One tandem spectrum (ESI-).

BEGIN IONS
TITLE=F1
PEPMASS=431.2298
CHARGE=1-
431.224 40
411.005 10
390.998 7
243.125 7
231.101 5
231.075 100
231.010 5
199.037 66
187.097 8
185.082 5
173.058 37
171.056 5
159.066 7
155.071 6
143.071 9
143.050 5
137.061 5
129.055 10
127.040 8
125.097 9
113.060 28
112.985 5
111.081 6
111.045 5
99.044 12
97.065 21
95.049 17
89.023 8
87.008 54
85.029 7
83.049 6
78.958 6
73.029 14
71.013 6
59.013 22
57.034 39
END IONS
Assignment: Tentative composition C21H35O9-. This spectrum alone may not be enough to confirm it. Elutes at 1.2 min.

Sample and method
Sample origin: Danio rerio
Instrument: Thermo Q Exactive HF-X Orbitrap
Preparation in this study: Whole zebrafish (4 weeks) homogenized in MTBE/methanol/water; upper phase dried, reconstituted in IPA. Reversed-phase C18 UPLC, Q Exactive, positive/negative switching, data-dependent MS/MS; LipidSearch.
Run details: method: reversed phase C18, positive/negative switching, lipidomics; material: muscle; genotype: tango2 mutant; time: 4 weeks; chromatography: Reversed phase; ACQUITY UPLC BEH C18 (100 x 2.1mm,1.7um)
Title: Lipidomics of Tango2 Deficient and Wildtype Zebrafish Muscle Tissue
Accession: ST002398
